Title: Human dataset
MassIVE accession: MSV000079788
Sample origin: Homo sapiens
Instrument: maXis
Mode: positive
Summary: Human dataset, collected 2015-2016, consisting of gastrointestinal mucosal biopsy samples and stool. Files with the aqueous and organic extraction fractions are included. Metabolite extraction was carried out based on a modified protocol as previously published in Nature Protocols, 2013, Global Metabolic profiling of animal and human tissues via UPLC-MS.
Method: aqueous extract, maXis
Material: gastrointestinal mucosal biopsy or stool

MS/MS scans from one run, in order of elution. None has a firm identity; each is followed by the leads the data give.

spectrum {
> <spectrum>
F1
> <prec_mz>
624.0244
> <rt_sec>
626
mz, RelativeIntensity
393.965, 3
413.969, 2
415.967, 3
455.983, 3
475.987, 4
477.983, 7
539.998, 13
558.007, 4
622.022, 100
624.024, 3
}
Likely inorganic or metal-containing ion. (p = 0.80)

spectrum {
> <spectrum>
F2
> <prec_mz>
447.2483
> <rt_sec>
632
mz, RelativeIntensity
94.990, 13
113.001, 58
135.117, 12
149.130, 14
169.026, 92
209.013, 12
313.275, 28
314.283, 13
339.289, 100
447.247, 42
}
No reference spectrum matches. Tentative formulas, best first: C20H41NaO7P+ 0.15. Fragments with one fitting formula: 135.117 C10H15+.

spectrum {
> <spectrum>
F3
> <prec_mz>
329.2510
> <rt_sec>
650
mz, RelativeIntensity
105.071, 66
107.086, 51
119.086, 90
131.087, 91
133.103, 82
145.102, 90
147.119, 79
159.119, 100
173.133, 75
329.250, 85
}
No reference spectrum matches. No confident formula. Fragments with one fitting formula: 119.086 C9H11+, 107.086 C8H11+, 105.071 C8H9+.

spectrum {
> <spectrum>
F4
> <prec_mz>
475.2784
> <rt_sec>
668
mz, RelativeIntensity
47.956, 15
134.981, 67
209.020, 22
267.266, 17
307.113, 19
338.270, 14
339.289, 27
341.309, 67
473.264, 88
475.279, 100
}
Tentative composition C22H45NaO7P+.

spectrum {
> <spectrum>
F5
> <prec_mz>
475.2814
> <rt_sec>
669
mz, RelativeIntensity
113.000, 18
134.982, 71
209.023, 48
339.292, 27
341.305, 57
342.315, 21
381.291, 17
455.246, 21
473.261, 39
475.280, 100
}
The ion is C22H45NaO7P+. A better scan would help confirm this.

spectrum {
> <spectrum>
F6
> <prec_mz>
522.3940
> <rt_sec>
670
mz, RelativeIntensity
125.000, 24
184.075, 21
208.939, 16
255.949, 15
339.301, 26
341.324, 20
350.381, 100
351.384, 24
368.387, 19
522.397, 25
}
The ion is C27H57NO6P+. A better scan would help confirm this.

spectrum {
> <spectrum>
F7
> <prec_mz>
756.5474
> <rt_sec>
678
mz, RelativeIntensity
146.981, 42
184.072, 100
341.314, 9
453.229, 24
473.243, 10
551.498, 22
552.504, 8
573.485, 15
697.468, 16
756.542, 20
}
Tentative composition C40H80NNaO8P+. (p = 0.58).
Peaks: 146.981: C2H5NaO4P+; 756.542: C40H80NNaO8P+ precursor

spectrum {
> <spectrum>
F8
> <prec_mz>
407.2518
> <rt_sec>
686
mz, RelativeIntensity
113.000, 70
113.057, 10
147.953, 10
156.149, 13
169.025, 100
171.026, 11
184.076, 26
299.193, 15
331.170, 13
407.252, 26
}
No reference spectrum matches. No confident formula. Fragments with one fitting formula: 156.149 C8H18N3+.

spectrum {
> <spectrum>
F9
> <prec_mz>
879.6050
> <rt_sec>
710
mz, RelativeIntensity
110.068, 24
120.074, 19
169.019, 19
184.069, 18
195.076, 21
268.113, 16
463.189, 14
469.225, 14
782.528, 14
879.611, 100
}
Tentative composition C48H89NaO10P+. This ion alone may not settle the call.

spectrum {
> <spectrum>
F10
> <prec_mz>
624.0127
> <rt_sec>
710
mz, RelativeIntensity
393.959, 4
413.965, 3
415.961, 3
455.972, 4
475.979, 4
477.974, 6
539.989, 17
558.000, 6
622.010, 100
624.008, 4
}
Likely inorganic or metal-containing ion. (p = 0.80)

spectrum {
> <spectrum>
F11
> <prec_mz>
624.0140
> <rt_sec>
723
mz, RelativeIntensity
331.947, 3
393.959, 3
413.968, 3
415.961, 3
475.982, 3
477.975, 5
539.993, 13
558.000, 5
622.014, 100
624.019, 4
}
Likely inorganic or metal-containing ion. (p = 0.80)

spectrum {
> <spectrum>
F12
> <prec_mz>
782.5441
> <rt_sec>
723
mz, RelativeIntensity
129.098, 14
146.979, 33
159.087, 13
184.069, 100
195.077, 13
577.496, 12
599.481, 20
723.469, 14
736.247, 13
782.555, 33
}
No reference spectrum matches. No confident formula. Neutral losses: C3H9N to 723.469.

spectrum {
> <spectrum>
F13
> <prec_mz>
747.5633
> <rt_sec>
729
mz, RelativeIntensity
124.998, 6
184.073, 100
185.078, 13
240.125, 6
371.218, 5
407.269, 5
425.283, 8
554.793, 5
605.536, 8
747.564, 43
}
Ion C40H80N2O8P+, likely [M+NH4]+ of C40H76NO8P; structure open. Likely class: Glycerophospholipids. (p = 0.76).
Peaks: 124.998: C4HN2O3+; 184.073: C5H15NO4P+; 747.564: C40H80N2O8P+ precursor

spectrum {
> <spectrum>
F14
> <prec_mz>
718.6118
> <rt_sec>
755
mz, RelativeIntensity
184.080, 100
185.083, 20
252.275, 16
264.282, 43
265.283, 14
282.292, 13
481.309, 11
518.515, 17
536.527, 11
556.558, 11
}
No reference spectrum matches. No confident formula. Neutral losses: C6H10O5 to 556.558.

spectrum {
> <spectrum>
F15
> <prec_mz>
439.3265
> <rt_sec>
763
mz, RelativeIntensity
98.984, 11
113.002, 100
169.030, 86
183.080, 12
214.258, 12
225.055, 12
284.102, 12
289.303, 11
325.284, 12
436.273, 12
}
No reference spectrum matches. No confident formula.

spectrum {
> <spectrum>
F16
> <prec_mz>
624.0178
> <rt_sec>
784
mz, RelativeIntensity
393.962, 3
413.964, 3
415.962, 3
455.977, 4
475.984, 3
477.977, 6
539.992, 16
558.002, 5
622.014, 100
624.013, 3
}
Likely inorganic or metal-containing ion. (p = 0.80)

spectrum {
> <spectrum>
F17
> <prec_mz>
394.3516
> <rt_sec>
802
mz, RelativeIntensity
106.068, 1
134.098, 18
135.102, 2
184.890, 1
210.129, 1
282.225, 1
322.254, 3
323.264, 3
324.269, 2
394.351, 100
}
Tentative composition C21H48NO5+. The call may need more than this one scan.

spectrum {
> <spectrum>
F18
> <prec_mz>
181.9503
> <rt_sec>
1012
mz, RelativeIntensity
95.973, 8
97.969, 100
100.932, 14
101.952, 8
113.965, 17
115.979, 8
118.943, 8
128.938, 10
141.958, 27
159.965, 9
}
Likely inorganic or metal-containing ion. (p = 0.80)
